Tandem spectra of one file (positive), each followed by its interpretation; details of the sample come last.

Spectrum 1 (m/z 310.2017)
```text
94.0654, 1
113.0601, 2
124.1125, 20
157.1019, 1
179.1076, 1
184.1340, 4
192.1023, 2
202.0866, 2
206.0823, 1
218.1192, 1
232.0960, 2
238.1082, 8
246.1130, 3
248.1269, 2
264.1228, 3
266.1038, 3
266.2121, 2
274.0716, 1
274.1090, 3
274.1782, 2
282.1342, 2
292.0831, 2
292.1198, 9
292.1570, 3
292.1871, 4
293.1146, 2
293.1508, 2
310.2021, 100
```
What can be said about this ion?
By mass alone: 124.1125 C8H14N+, 113.0601 C6H9O2+, 94.0654 C6H8N+. Retention 3.0 min.

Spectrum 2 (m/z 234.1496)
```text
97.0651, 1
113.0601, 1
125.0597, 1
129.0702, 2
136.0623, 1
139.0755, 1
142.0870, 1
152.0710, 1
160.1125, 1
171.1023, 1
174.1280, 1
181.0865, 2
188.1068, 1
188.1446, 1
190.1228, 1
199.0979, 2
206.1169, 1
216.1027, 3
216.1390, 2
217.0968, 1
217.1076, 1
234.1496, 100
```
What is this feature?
By mass alone: 174.1280 C12H16N+, 160.1125 C11H14N+, 152.0710 C8H10NO2+, 142.0870 C7H12NO2+, 129.0702 C10H9+, 125.0597 C7H9O2+, 113.0601 C6H9O2+, 97.0651 C6H9O+. Retention 3.0 min.

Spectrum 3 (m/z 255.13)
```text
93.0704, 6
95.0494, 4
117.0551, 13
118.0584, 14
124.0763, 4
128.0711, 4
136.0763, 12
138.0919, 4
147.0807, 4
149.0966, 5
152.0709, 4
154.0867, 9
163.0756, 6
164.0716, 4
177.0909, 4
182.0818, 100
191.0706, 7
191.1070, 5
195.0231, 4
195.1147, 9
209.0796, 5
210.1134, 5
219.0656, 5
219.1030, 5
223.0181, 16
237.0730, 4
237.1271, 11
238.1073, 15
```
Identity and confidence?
By mass alone: 136.0763 C8H10NO+, 117.0551 C5H9O3+. Retention 3.0 min.

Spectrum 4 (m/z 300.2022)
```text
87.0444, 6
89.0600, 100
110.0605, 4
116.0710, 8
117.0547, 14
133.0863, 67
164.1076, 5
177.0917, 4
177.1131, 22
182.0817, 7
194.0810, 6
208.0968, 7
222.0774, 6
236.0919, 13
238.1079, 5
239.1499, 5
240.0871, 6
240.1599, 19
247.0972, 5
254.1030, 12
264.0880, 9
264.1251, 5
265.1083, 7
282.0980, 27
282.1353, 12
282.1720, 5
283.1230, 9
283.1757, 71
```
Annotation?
By mass alone: 89.0600 C4H9O2+, 87.0444 C4H7O2+. Retention 3.0 min.

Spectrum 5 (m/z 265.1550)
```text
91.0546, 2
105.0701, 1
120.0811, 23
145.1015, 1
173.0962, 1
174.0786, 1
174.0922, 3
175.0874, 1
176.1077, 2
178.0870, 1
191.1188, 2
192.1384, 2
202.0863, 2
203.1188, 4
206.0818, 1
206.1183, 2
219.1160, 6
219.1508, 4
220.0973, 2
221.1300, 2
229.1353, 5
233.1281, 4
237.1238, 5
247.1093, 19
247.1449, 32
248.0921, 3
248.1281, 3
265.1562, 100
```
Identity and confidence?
By mass alone: 120.0811 C8H10N+. Retention 3.0 min.

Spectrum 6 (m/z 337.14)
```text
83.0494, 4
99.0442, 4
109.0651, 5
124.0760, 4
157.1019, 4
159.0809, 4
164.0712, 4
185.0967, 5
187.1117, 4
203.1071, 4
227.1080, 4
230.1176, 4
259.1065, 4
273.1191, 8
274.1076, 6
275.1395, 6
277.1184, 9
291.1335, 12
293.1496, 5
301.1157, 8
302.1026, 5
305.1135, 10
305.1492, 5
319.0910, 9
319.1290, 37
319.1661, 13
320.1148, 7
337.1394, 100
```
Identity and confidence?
By mass alone: 157.1019 C12H13+, 124.0760 C7H10NO+, 109.0651 C7H9O+, 99.0442 C5H7O2+, 83.0494 C5H7O+. Retention 3.0 min.

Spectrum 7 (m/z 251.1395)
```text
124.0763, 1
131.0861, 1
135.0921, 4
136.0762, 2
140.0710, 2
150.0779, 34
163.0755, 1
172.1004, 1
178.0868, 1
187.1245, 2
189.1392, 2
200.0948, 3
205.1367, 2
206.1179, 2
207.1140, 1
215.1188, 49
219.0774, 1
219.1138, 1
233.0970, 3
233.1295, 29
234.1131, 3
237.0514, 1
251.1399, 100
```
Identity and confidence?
By mass alone: 135.0921 C8H11N2+. Retention 3.0 min.

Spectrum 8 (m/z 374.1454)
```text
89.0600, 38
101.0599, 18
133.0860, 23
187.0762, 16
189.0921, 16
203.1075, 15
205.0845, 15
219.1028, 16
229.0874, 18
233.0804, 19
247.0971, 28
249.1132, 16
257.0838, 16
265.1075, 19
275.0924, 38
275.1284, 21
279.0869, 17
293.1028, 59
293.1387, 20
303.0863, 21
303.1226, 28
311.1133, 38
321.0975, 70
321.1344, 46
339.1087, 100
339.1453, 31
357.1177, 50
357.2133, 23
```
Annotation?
By mass alone: 133.0860 C6H13O3+, 101.0599 C5H9O2+, 89.0600 C4H9O2+. Retention 3.1 min.

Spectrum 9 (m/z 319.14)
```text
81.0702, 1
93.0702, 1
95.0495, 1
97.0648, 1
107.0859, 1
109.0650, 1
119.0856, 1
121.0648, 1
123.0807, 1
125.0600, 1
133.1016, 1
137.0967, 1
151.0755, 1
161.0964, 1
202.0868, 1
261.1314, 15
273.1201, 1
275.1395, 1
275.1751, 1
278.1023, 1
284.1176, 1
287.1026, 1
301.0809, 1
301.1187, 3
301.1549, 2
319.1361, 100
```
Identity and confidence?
By mass alone: 95.0495 C6H7O+. Retention 3.1 min.

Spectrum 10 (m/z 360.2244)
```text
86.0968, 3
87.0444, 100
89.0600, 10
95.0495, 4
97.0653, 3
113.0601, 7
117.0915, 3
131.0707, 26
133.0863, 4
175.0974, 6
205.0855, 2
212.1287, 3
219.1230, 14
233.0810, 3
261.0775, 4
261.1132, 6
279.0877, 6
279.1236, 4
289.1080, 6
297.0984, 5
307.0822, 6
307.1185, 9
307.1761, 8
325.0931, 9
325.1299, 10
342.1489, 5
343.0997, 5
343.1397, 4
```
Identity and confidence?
By mass alone: 131.0707 C6H11O3+, 113.0601 C6H9O2+, 89.0600 C4H9O2+, 87.0444 C4H7O2+. Retention 3.1 min.

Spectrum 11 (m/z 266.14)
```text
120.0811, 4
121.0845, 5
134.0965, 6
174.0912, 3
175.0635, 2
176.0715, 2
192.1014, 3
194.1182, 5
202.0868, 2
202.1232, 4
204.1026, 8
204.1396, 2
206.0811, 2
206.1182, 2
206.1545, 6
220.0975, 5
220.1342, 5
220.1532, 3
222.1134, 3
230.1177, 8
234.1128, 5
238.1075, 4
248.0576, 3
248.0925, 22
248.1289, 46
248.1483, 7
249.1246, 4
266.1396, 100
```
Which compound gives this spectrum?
Reads as calcium adduct ion (CaC11H25NO2Na+). Retention 3.1 min.

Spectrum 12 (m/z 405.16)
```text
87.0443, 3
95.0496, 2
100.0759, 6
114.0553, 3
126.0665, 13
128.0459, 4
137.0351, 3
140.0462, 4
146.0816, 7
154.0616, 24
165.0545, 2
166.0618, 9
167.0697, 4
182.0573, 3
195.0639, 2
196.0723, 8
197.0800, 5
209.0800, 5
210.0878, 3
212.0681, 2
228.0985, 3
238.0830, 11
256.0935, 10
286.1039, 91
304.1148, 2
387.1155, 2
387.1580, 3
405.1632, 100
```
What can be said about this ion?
By mass alone: 154.0616 C6H8N3O2+, 146.0816 C6H12NO3+, 126.0665 C5H8N3O+, 100.0759 C5H10NO+. Retention 3.1 min.

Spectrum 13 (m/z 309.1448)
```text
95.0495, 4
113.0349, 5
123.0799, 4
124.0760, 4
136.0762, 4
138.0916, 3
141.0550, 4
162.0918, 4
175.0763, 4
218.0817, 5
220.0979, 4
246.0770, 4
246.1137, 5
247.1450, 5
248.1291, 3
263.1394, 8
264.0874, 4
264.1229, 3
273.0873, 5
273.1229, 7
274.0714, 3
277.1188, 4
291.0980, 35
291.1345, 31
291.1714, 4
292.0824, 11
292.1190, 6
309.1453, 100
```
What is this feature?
By mass alone: 141.0550 C7H9O3+, 138.0916 C8H12NO+, 136.0762 C8H10NO+, 124.0760 C7H10NO+, 113.0349 C4H5N2O2+, 95.0495 C6H7O+. Retention 3.1 min.

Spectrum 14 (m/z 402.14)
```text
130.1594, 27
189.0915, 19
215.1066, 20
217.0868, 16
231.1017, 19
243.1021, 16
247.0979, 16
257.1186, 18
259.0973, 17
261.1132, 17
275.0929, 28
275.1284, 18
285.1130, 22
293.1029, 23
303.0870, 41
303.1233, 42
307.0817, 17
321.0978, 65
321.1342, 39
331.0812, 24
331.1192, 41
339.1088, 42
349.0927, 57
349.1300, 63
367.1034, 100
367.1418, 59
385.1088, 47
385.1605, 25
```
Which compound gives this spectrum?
By mass alone: 130.1594 C8H20N+. Retention 3.1 min.

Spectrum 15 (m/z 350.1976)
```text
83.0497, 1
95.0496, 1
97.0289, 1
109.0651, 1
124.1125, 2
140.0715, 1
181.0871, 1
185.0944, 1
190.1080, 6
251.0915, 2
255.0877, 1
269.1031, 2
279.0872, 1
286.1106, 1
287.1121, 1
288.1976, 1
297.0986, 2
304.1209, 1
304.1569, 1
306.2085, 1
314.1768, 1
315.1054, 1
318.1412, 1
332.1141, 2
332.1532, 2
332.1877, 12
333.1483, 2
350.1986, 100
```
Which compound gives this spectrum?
By mass alone: 140.0715 C7H10NO2+, 124.1125 C8H14N+, 109.0651 C7H9O+, 97.0289 C5H5O2+, 95.0496 C6H7O+, 83.0497 C5H7O+. Retention 3.1 min.

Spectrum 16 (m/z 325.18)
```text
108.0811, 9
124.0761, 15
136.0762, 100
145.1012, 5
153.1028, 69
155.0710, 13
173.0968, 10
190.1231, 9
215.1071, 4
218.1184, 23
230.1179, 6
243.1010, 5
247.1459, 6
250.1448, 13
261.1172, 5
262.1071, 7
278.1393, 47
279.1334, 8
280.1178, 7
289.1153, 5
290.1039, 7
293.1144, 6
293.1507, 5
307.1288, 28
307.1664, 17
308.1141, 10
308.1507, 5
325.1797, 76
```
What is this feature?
By mass alone: 155.0710 C8H11O3+, 153.1028 C8H13N2O+, 136.0762 C8H10NO+, 124.0761 C7H10NO+, 108.0811 C7H10N+. Retention 3.1 min.

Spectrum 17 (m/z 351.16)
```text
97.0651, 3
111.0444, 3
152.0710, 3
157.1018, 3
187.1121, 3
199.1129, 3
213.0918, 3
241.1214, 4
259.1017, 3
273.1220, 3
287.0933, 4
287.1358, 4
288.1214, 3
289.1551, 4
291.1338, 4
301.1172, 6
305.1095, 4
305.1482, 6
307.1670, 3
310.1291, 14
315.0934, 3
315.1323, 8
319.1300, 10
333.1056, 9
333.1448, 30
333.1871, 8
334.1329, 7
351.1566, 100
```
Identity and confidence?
Reads as calcium adduct ion (CaC16H27N2O4+). Retention 3.1 min.

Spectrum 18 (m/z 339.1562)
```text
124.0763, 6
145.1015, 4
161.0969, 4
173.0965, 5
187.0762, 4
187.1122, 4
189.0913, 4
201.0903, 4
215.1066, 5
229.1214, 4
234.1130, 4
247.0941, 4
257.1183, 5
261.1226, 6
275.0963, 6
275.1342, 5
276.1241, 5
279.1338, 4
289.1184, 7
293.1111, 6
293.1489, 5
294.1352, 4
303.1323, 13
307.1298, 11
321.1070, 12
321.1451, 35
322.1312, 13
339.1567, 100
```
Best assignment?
By mass alone: 145.1015 C11H13+, 124.0763 C7H10NO+. Retention 3.1 min.

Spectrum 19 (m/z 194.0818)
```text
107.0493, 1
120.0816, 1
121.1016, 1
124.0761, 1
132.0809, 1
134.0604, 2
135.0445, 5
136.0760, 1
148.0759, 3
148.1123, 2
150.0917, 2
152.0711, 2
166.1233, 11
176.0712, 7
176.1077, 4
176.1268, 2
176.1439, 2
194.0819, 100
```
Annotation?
By mass alone: 152.0711 C8H10NO2+, 150.0917 C9H12NO+, 132.0809 C9H10N+, 124.0761 C7H10NO+, 120.0816 C8H10N+, 107.0493 C7H7O+. Retention 3.1 min.

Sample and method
Source given for the study: environmental samples
Instrument: Q Exactive
Extract: solid-phase extraction (PPL)
Setting: coral reef, Moorea
Material: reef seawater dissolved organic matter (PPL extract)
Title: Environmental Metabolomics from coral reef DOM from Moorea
Keywords: DOM, Coral Reef, Moorea, Diossolved Organic Matter, Environmental Metabolomics
